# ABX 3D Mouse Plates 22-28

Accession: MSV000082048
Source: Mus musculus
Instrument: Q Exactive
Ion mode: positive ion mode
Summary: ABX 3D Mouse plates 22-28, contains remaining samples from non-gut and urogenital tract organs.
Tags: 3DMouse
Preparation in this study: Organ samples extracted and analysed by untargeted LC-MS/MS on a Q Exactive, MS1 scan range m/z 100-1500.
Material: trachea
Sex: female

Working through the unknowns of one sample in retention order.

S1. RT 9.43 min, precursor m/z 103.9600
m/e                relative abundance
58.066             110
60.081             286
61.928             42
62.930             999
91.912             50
Reads as inorganic or metal-containing ion. A better scan would help confirm this. Estimated probability 0.78.

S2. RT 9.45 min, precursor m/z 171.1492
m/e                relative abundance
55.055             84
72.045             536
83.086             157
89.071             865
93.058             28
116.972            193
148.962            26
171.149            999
Tentatively 3-Cyclohexyl-1,1-dimethylurea, CN(C)C(=O)NC1CCCCC1 (C9H18N2O, [M+H]+). Estimated probability 0.58.
Peak formulas, by exact mass: 171.149 = precursor | 89.071 = C3H9N2O+ loss of C6H10 | 83.086 = C6H11+ loss of C3H8N2O | 72.045 = C3H6NO+ loss of C6H13N | 55.055 = C4H7+ loss of C5H12N2O
Structure candidates for C9H18N2O [M+H]+, most likely first: 3-Cyclohexyl-1,1-dimethylurea, CN(C)C(=O)NC1CCCCC1: 0.58 | none of these: 0.42

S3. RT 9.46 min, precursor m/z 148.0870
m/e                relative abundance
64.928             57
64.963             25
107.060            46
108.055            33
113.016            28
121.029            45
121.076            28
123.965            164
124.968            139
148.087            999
Likely formula C8H9N3 ([M+H]+, ion C8H10N3+).

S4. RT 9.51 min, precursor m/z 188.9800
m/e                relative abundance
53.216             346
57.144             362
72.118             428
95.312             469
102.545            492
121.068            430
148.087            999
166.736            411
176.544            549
Reads as siloxane background ion. A better scan would help confirm this. Estimated probability 0.93.

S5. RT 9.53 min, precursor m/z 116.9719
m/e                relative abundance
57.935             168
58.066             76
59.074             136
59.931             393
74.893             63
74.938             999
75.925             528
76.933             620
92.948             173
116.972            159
Reads as inorganic or metal-containing ion. Estimated probability 0.80.

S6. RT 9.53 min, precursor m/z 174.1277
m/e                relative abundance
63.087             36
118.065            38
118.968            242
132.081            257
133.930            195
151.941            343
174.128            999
The ion is C12H16N+. A better scan would help confirm this.

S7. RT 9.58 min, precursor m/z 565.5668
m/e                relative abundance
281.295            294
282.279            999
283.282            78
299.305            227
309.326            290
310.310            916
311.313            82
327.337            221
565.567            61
[M+H]+ of C36H72N2O2; probably N-[2-(hexadecanoylamino)ethyl]octadecanamide, CCCCCCCCCCCCCCCCCC(=O)NCCNC(=O)CCCCCCCCCCCCCCC or a near isomer. Class: Fatty Acyls. Estimated probability 0.73.
Peak formulas, by exact mass: 565.567 = precursor | 327.337 = C20H43N2O+ | 310.310 = C20H40NO+ | 309.326 = C20H41N2+ | 299.305 = C18H39N2O+ | 282.279 = C18H36NO+ | 281.295 = C18H37N2+
Structure candidates for C36H72N2O2 [M+H]+, most likely first: N-[2-(hexadecanoylamino)ethyl]octadecanamide, CCCCCCCCCCCCCCCCCC(=O)NCCNC(=O)CCCCCCCCCCCCCCC: 0.73 | none of these: 0.27

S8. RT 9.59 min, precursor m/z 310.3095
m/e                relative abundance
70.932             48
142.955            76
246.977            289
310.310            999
The ion is C20H40NO+. May be an in-source fragment.

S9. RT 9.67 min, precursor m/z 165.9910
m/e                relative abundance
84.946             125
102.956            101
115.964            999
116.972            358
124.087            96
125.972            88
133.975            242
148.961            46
Reads as inorganic or metal-containing ion. Estimated probability 0.80.

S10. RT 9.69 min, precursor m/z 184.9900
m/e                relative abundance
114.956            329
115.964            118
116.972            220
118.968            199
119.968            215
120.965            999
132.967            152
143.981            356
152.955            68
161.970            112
Reads as inorganic or metal-containing ion. Estimated probability 0.80.

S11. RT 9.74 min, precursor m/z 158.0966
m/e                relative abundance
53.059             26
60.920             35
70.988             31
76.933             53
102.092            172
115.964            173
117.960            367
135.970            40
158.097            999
Reads as inorganic or metal-containing ion. Estimated probability 0.80.

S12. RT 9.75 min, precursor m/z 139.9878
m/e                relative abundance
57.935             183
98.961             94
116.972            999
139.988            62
Reads as inorganic or metal-containing ion. Estimated probability 0.80.

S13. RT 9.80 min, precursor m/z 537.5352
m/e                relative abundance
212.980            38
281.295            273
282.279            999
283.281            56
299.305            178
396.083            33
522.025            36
[M+H]+ of C34H68N2O2; a weak lead is N-[2-(hexadecanoylamino)ethyl]hexadecanamide, CCCCCCCCCCCCCCCC(=O)NCCNC(=O)CCCCCCCCCCCCCCC or something close to it. Class: Fatty Acyls. Estimated probability 0.68.
Peak formulas, by exact mass: 299.305 = C18H39N2O+ | 282.279 = C18H36NO+ | 281.295 = C18H37N2+
Structure candidates for C34H68N2O2 [M+H]+, most likely first: N-[2-(hexadecanoylamino)ethyl]hexadecanamide, CCCCCCCCCCCCCCCC(=O)NCCNC(=O)CCCCCCCCCCCCCCC: 0.68 | none of these: 0.32

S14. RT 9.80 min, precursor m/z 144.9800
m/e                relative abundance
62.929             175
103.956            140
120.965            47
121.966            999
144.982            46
Reads as inorganic or metal-containing ion. Estimated probability 0.80.

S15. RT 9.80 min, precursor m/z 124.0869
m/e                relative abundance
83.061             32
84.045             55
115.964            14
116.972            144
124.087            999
Likely formula C6H9N3 ([M+H]+, ion C6H10N3+).
